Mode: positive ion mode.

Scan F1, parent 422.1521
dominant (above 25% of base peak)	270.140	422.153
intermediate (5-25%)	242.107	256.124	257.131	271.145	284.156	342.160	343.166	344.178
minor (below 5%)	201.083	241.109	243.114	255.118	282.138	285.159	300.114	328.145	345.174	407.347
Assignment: Tentatively CC(C)c1nc(N(C)S(C)(=O)=O)nc(-c2ccc(F)cc2)c1C=CC1OCCO1 or a related isomer (C20H24FN3O4S, [M+H]+). (p = 0.52). Retention time: 397 s.
Peak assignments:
- 242.107 = C14H13FN3+
- 256.124 = C15H15FN3+
- 257.131 = C12H21N2O2S+
- 270.140 = C16H17FN3+
- 342.160 = C19H21FN3O2+
- 344.178 = C19H23FN3O2+
- 422.153 = C20H25FN3O4S+ (precursor)

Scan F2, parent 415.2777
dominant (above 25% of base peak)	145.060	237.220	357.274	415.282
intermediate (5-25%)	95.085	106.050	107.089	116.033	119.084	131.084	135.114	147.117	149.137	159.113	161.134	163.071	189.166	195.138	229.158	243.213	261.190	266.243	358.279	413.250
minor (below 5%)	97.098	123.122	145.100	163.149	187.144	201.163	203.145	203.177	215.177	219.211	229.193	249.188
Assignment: Tentative composition C24H40NaO4+. A better scan would help confirm this. Retention time: 409 s.

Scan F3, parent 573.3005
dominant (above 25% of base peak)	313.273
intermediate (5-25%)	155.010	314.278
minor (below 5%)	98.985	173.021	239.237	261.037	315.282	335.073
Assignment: Likely the lipid LPI 16:0 (C25H49O12P, [M+H]+). (p = 0.90). Retention time: 410 s.
Peak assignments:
- 155.010 = C3H8O5P+
- 313.273 = C19H37O3+

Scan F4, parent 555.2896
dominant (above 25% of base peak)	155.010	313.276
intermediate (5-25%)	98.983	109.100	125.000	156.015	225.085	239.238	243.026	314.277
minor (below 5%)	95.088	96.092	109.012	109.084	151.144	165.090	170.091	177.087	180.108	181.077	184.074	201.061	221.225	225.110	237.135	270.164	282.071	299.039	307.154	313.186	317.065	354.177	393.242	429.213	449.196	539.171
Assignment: Likely the lipid LPI 16:0 (C25H49O12P, [M+H-H2O]+). A better scan would help confirm this. (p = 0.70). Retention time: 410 s.
Peak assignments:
- 98.983 = H4O4P+
- 125.000 = C2H6O4P+
- 155.010 = C3H8O5P+
- 243.026 = C6H12O8P+

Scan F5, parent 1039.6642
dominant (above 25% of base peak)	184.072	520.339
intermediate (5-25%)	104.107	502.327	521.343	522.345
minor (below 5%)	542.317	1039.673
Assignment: Tentative composition C52H101N2O14P2+. Much of the strong signal is not assigned to this ion. Retention time: 415 s.

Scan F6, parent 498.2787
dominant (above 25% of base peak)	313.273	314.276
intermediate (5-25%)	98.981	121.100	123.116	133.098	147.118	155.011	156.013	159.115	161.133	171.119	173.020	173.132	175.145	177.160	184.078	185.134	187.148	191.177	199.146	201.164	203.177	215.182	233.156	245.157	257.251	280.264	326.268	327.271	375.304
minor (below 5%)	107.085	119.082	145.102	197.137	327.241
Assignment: Likely the lipid LPS 16:0 (C22H44NO9P, [M+H]+). (p = 0.76). Retention time: 417 s.
Peak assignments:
- 107.085 = C8H11+
- 123.116 = C9H15+
- 145.102 = C11H13+
- 155.011 = C3H8O5P+
- 173.132 = C13H17+
- 187.148 = C14H19+
- 201.164 = C15H21+
- 280.264 = C18H34NO+
- 313.273 = C19H37O3+
- 326.268 = C19H36NO3+

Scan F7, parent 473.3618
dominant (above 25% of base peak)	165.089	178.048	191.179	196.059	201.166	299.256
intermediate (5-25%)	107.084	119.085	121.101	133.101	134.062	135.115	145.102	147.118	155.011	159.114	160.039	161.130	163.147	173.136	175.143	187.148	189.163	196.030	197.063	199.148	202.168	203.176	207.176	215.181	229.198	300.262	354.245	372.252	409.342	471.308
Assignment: C30H49O4+; most likely C30H48O4 as [M+H]+. No structure assigned. Retention time: 417 s.

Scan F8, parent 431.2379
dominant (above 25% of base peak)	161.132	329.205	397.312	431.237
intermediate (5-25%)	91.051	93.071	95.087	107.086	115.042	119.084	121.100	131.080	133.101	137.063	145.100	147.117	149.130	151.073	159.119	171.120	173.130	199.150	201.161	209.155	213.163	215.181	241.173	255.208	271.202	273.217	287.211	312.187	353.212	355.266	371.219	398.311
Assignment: Tentative composition C23H36NaO6+. Retention time: 418 s.

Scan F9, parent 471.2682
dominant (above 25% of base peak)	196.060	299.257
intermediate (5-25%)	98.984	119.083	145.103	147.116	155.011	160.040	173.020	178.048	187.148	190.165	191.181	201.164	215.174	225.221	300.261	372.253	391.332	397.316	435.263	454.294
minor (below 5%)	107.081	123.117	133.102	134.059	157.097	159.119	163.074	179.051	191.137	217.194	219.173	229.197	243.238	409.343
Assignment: Likely the lipid LPG 15:0 (C21H43O9P, [M+H]+). (p = 0.86). Retention time: 420 s.
Peak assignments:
- 98.984 = H4O4P+
- 123.117 = C9H15+
- 147.116 = C11H15+
- 155.011 = C3H8O5P+
- 173.020 = C3H10O6P+
- 187.148 = C14H19+
- 217.194 = C16H25+
- 225.221 = C15H29O+
- 299.257 = C18H35O3+

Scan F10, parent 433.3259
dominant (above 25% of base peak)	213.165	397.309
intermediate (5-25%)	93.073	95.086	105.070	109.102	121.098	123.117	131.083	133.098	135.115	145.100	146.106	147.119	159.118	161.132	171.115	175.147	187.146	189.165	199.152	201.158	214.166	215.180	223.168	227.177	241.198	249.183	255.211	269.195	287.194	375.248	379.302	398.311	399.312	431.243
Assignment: Small ions: 161.132 C12H17+, 123.117 C9H15+, 109.102 C8H13+, 105.070 C8H9+. Retention time: 422 s.

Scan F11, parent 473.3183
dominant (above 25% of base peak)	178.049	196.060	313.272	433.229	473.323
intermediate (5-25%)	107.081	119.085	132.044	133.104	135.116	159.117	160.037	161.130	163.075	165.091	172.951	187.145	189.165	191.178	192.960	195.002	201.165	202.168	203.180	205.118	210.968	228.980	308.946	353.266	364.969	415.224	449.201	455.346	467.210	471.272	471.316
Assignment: Small ions: 165.091 C10H13O2+, 159.117 C12H15+, 119.085 C9H11+, 107.081 C3H11N2O2+. Retention time: 424 s.

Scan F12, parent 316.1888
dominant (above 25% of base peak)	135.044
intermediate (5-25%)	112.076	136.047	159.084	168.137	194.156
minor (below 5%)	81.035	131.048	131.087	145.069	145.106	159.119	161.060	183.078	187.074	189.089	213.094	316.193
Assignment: Tentative composition C19H26NO3+. A better scan would help confirm this. (p = 0.83). Retention time: 425 s.
Peak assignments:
- 112.076 = C6H10NO+
- 135.044 = C8H7O2+
- 316.193 = C19H26NO3+ (precursor)

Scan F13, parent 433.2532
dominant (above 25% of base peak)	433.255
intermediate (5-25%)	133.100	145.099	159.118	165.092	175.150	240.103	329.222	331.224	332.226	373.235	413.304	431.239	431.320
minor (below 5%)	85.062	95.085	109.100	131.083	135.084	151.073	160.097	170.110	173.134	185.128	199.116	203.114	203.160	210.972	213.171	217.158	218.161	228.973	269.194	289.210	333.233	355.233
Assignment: Tentative composition C23H38NaO6+. Retention time: 427 s.

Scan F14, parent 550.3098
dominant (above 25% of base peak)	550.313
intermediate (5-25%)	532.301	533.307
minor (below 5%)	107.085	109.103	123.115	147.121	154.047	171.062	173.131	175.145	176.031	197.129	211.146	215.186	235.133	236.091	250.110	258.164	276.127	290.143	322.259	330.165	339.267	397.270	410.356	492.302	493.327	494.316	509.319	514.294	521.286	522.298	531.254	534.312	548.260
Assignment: C31H45NNaO6+; most likely C31H45NO6 as [M+Na]+. No structure assigned. (p = 0.78). Retention time: 431 s.
Peak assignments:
- 154.047 = C5H9NNaO3+
- 236.091 = C12H14NO4+
- 330.165 = C17H25NNaO4+
- 339.267 = C24H35O+
- 397.270 = C24H38NaO3+
- 532.301 = C31H43NNaO5+
- 550.313 = C31H45NNaO6+ (precursor)

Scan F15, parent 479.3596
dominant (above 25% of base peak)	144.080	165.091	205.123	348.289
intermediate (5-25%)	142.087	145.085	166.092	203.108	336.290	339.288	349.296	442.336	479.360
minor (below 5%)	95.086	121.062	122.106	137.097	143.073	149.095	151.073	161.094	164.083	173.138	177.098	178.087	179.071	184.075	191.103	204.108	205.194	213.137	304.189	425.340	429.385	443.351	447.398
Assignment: Small ions: 165.091 C10H13O2+, 144.080 C10H10N+. Retention time: 431 s.

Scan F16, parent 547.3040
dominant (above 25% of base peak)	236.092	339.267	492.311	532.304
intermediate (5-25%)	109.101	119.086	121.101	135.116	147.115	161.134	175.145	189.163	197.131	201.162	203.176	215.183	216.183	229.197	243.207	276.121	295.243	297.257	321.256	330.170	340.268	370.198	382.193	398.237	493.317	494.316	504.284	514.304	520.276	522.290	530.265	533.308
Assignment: Small ions: 135.116 C10H15+, 121.101 C9H13+, 109.101 C8H13+. Retention time: 432 s.

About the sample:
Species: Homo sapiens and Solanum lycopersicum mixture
Acquired on: maXis
Preparation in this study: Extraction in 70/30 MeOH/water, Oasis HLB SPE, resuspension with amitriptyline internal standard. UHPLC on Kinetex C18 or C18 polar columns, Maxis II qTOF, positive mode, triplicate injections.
Run details: serum percent: 0; material: mixture of human serum (NIST SRM 1950), human fecal extracts and tomato seedling extract; extract: 70/30 methanol/water, SPE Oasis HLB
Project: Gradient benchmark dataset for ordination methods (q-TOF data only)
